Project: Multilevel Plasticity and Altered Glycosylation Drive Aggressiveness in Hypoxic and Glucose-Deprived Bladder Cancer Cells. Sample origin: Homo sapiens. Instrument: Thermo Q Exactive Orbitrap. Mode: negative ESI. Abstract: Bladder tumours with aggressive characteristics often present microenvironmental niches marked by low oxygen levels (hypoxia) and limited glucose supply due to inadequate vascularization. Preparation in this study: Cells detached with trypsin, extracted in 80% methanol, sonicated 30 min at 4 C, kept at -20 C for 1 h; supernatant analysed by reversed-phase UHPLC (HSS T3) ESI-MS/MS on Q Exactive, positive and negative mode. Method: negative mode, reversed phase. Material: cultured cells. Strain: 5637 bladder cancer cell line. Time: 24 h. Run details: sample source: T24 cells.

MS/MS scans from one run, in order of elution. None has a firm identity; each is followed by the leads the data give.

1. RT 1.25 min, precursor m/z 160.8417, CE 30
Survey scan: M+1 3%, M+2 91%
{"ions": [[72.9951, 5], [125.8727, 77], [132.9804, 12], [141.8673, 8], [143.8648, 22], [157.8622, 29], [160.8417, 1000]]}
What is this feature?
Likely inorganic or metal-containing ion.

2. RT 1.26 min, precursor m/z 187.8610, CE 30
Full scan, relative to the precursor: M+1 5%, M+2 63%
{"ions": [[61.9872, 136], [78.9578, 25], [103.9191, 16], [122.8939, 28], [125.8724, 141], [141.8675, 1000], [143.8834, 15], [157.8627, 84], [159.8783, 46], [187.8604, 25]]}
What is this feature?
Likely inorganic or metal-containing ion.

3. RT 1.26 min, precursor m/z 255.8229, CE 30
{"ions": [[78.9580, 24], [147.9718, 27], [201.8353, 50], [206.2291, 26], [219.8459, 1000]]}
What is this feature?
Likely inorganic or metal-containing ion.

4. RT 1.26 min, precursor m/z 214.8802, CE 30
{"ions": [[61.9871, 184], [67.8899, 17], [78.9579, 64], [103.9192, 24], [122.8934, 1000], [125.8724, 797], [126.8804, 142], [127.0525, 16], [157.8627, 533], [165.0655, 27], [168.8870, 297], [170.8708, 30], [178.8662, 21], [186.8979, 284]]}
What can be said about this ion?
Likely inorganic or metal-containing ion.

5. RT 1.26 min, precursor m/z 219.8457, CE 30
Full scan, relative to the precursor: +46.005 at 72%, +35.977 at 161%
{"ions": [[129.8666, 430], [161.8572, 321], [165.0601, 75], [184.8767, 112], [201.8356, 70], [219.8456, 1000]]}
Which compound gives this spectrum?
Likely inorganic or metal-containing ion.

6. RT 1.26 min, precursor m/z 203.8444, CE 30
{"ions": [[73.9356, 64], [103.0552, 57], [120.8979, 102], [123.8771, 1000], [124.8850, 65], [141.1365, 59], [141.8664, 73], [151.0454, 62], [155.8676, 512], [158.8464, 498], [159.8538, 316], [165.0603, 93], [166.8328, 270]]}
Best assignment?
Likely inorganic or metal-containing ion.

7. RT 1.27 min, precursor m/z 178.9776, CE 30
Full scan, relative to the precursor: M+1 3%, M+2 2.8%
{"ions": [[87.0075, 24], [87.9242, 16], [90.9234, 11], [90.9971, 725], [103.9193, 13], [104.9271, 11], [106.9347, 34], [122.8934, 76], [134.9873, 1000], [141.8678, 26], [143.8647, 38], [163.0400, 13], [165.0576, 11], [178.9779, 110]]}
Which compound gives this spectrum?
Likely inorganic or metal-containing ion.

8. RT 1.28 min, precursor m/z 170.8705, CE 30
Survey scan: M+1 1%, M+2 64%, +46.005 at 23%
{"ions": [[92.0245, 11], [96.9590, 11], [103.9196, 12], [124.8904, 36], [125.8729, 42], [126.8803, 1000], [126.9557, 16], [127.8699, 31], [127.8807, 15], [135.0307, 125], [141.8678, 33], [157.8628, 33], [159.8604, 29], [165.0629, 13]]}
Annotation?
Likely inorganic or metal-containing ion.

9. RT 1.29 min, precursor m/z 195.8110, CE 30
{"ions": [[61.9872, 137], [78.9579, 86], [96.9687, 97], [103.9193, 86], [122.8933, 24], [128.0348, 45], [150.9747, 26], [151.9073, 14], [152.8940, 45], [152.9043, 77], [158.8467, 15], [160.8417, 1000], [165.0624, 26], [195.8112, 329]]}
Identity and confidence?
Likely inorganic or metal-containing ion.

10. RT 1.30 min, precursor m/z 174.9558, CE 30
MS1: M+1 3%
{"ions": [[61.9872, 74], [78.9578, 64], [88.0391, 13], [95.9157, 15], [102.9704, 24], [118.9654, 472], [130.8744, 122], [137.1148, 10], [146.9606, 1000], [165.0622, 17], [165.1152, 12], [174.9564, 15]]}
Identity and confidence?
Likely inorganic or metal-containing ion.

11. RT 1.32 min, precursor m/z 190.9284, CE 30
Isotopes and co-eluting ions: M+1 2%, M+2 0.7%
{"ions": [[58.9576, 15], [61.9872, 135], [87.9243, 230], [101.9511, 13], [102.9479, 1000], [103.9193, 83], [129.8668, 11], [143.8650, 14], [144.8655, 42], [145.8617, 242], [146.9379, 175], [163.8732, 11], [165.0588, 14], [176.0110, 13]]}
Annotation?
Likely inorganic or metal-containing ion.

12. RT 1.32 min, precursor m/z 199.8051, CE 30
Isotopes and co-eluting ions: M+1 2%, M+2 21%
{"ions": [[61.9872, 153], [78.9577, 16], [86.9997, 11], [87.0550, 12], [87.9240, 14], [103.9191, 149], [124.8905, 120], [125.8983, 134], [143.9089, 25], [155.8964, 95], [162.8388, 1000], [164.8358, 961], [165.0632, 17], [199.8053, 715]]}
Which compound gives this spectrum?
Likely inorganic or metal-containing ion. A better scan would help confirm this.

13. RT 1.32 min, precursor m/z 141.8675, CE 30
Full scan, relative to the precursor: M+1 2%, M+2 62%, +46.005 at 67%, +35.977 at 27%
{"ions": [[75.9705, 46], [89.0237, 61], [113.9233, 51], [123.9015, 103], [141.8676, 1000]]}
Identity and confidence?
Likely inorganic or metal-containing ion.

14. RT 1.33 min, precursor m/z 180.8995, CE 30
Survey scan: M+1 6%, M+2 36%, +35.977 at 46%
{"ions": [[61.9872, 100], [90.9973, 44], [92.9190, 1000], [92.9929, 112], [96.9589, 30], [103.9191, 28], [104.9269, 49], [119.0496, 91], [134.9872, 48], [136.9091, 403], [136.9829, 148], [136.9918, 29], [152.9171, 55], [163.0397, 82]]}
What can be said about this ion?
Likely inorganic or metal-containing ion.

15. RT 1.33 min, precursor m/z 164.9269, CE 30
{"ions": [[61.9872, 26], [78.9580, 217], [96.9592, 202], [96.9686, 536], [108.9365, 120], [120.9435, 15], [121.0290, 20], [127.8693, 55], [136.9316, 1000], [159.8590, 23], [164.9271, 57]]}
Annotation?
Likely inorganic or metal-containing ion. The spectrum may be mixed.
